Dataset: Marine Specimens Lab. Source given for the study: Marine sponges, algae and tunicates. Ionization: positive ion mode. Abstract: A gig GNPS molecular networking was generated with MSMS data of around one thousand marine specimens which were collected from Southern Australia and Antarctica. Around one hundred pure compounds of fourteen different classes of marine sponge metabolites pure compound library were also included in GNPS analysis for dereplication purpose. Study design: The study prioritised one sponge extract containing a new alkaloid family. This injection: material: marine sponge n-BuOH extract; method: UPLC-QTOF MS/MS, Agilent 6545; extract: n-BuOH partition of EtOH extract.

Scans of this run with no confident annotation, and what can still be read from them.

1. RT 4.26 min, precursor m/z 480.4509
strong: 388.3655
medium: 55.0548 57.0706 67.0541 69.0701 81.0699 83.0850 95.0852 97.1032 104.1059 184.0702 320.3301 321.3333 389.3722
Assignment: Small ions: 104.1059 C5H14NO+, 83.0850 C6H11+, 81.0699 C6H9+, 69.0701 C5H9+, 67.0541 C5H7+, 57.0706 C4H9+, 55.0548 C4H7+. Possible markers: 104.1059 (choline). No confident formula. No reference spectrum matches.

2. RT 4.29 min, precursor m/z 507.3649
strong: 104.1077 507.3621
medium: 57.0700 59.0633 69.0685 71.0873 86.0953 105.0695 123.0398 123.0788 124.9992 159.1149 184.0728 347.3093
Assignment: Small ions: 104.1077 C5H14NO+, 86.0953 C5H12N+, 69.0685 C5H9+, 57.0700 C4H9+. Possible markers: 104.1077 (choline). No confident formula. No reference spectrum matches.

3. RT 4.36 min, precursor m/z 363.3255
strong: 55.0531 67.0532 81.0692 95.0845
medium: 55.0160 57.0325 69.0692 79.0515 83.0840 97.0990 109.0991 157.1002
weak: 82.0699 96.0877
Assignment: A weak lead: FA 24:2;O, C24H44O3, [M+H-H2O]+. Estimated probability 0.81.
Peaks:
m/z 55.0531 C4H7+
m/z 57.0325 C3H5O+
m/z 67.0532 C5H7+
m/z 69.0692 C5H9+
m/z 81.0692 C6H9+
m/z 83.0840 C6H11+
m/z 95.0845 C7H11+
m/z 157.1002 C12H13+

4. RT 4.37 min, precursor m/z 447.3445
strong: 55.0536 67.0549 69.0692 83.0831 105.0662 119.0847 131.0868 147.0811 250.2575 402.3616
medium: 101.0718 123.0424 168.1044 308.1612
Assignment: Small ions: 101.0718 C4H9N2O+, 69.0692 C5H9+, 67.0549 C5H7+, 55.0536 C4H7+. No confident formula. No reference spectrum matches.

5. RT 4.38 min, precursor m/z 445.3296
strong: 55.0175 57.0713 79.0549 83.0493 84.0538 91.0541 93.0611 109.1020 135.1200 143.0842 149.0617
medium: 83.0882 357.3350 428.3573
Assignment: Small ions: 109.1020 C8H13+, 91.0541 C7H7+, 79.0549 C6H7+, 55.0175 C3H3O+. Possible markers: 91.0541 (benzyl or tropylium). No confident formula. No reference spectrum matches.

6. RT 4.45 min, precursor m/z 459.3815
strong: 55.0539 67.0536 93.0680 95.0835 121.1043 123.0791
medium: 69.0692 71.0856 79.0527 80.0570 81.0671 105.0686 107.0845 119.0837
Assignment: C30H51O3+; most likely C30H50O3 as [M+H]+. No structure assigned. Some main peaks are unassigned, so the spectrum may be mixed.

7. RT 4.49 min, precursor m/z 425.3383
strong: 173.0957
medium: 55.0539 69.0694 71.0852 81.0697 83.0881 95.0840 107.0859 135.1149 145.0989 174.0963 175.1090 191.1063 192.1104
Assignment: C29H45O2+; most likely C29H44O2 as [M+H]+. No structure assigned. Class: Steroids and steroid derivatives. Estimated probability 0.74.
Peaks:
m/z 55.0539 C4H7+
m/z 69.0694 C5H9+
m/z 71.0852 C5H11+
m/z 81.0697 C6H9+
m/z 95.0840 C7H11+
m/z 107.0859 C8H11+
m/z 173.0957 C12H13O+
m/z 191.1063 C12H15O2+
Ranked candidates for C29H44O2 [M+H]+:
CC(C)C(C)C1CC1C(C)C1CCC2C3=C(CCC21C)C1(C)CCC(O)CC1=CC3=O (in silico) (0.08)
CCC(C=CC(C)C1CCC2C3=C(CCC21C)C1(C)CCC(O)CC1=CC3=O)C(C)C (0.08)
CC(CCC(C)C1CCC2C3=C(CCC21C)C1(C)CCC(O)CC1=CC3=O)C1CC1C (0.06)
other (0.78)

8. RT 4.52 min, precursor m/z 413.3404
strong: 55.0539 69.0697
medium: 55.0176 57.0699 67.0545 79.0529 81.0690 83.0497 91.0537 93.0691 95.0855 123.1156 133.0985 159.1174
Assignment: C28H45O2+; most likely C28H44O2 as [M+H]+. No structure assigned. Class: Steroids and steroid derivatives. Estimated probability 0.74.
Peaks:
m/z 55.0176 C3H3O+
m/z 55.0539 C4H7+
m/z 57.0699 C4H9+
m/z 67.0545 C5H7+
m/z 69.0697 C5H9+
m/z 79.0529 C6H7+
m/z 81.0690 C6H9+
m/z 83.0497 C5H7O+
m/z 91.0537 C7H7+
m/z 93.0691 C7H9+
m/z 95.0855 C7H11+
m/z 123.1156 C9H15+
m/z 159.1174 C12H15+

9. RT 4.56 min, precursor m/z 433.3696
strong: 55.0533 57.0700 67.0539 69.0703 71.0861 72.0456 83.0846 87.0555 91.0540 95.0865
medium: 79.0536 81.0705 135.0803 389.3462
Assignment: Small ions: 95.0865 C7H11+, 91.0540 C7H7+, 87.0555 C3H7N2O+, 83.0846 C6H11+, 81.0705 C6H9+, 72.0456 C3H6NO+, 71.0861 C5H11+, 69.0703 C5H9+, 57.0700 C4H9+, 55.0533 C4H7+. Possible markers: 91.0540 (benzyl or tropylium). No confident formula. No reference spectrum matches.

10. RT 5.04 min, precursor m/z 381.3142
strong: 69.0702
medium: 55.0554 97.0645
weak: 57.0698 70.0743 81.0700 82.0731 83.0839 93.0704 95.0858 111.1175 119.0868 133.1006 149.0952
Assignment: Tentative composition C27H41O+. Estimated probability 0.64.
Peaks:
m/z 55.0554 C4H7+
m/z 57.0698 C4H9+
m/z 69.0702 C5H9+
m/z 81.0700 C6H9+
m/z 93.0704 C7H9+
m/z 95.0858 C7H11+
m/z 97.0645 C6H9O+
m/z 111.1175 C8H15+
m/z 119.0868 C9H11+
m/z 133.1006 C10H13+
m/z 149.0952 C10H13O+

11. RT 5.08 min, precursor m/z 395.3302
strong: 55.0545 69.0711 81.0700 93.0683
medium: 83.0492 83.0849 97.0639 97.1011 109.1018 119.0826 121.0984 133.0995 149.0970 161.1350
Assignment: Small ions: 109.1018 C8H13+, 97.1011 C7H13+, 83.0849 C6H11+, 81.0700 C6H9+, 69.0711 C5H9+, 55.0545 C4H7+. No confident formula. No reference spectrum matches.

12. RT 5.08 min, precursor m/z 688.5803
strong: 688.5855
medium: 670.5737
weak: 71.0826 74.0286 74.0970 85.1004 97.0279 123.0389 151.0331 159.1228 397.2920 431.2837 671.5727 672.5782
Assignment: Losses from the precursor: H2O to 670.5737. Small ions: 159.1228 C6H15N4O+, 85.1004 C6H13+, 74.0970 C4H12N+. No confident formula. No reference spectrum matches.

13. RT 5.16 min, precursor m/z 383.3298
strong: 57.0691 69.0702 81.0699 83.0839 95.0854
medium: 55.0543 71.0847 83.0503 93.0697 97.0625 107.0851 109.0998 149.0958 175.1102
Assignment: [M+H]+ of C27H42O; a weak lead is Cholest-4,6-Dien-3-One, CC(C)CCCC(C)C1CCC2C3C=CC4=CC(=O)CCC4(C)C3CCC12C or something close to it. Estimated probability 0.55.
Peaks:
m/z 55.0543 C4H7+
m/z 57.0691 C4H9+
m/z 69.0702 C5H9+
m/z 71.0847 C5H11+
m/z 81.0699 C6H9+
m/z 83.0503 C5H7O+
m/z 93.0697 C7H9+
m/z 95.0854 C7H11+
m/z 107.0851 C8H11+
m/z 109.0998 C8H13+
m/z 149.0958 C10H13O+
m/z 175.1102 C12H15O+
Ranked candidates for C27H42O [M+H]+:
Cholest-4,6-Dien-3-One, CC(C)CCCC(C)C1CCC2C3C=CC4=CC(=O)CCC4(C)C3CCC12C (0.46)
CC(C)CCCC(C)C1CCC2C3=CC(=O)C45CC4CCC5(C)C3CCC21C (0.06)
C=C1CCC(=O)CC1=CC=C1CCCC2(C)C1CCC2C(C)CCCC(C)C (0.04)
other (0.44)

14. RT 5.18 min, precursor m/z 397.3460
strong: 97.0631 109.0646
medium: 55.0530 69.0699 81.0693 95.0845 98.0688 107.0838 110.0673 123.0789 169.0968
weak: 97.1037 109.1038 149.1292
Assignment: C28H45O+; most likely C28H44O as [M+H]+. No structure assigned. Class: Steroids and steroid derivatives. This scan alone may not settle the call. Estimated probability 0.90.
Peaks:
m/z 55.0530 C4H7+
m/z 69.0699 C5H9+
m/z 81.0693 C6H9+
m/z 95.0845 C7H11+
m/z 109.0646 C7H9O+
m/z 123.0789 C8H11O+
Ranked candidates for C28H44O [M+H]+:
CC(C)C(C)C=CC(C)C1CCC2C3CCC4=CC(=O)CCC4(C)C3CCC12C (0.28)
CCC(C=CCC1CCC2C3CCC4=CC(=O)CCC4(C)C3CCC12C)C(C)C (0.06)
CC(C)CC=CC(C)C1CCC2(C)C3CCC4=CC(=O)CCC4(C)C3CCC12C (0.05)
C=C1CCC(=O)CC1=CCC1CCCC2(C)C(C(C)C=CC(C)C(C)C)CCC12 (in silico) (0.04)
other (0.57)

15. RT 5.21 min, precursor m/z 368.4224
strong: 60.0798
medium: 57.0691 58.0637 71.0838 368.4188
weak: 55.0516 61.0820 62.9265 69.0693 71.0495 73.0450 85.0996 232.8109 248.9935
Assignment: Likely docosyl(trimethyl)azanium, CCCCCCCCCCCCCCCCCCCCCC[N+](C)(C)C or a close isomer (C25H54N, [M]+). Class: Organonitrogen compounds. Estimated probability 0.77.
Peaks:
m/z 57.0691 C4H9+
m/z 58.0637 C3H8N+
m/z 60.0798 C3H10N+
m/z 85.0996 C6H13+
Ranked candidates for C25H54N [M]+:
docosyl(trimethyl)azanium, CCCCCCCCCCCCCCCCCCCCCC[N+](C)(C)C (0.77)
other (0.23)

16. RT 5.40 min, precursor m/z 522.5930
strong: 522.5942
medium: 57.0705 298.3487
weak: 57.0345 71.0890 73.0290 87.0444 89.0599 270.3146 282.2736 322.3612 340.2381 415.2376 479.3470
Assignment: Tentative composition C36H76N+.

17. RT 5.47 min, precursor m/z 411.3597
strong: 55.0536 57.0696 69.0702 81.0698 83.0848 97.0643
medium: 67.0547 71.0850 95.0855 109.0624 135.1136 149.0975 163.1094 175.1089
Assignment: Small ions: 95.0855 C7H11+, 83.0848 C6H11+, 81.0698 C6H9+, 71.0850 C5H11+, 69.0702 C5H9+, 67.0547 C5H7+, 57.0696 C4H9+, 55.0536 C4H7+. Candidate ion formulas, none certain: C24H47N2O3+ (67% of fragment height). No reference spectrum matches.

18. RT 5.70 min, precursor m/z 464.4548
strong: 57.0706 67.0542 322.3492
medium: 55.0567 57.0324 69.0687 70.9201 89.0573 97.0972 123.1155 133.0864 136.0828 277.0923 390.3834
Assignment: Small ions: 69.0687 C5H9+, 67.0542 C5H7+, 57.0706 C4H9+, 57.0324 C3H5O+. No confident formula. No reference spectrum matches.

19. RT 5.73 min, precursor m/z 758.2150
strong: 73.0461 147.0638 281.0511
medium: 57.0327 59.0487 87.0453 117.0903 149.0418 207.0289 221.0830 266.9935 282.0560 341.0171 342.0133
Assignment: Small ions: 87.0453 C4H7O2+, 59.0487 C3H7O+, 57.0327 C3H5O+. No confident formula. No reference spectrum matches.

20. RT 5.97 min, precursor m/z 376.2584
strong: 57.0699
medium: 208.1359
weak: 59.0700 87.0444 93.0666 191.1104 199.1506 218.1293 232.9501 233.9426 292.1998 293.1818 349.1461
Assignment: Small ions: 87.0444 C4H7O2+, 57.0699 C4H9+. No confident formula. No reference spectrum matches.

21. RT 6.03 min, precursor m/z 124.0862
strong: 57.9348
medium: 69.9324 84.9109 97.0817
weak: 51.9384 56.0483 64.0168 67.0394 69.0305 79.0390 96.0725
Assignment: Small ions: 56.0483 C3H6N+. No confident formula. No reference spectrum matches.

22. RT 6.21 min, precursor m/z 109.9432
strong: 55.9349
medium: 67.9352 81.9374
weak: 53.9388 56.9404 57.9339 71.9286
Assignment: Reads as inorganic or metal-containing ion. Estimated probability 0.80.
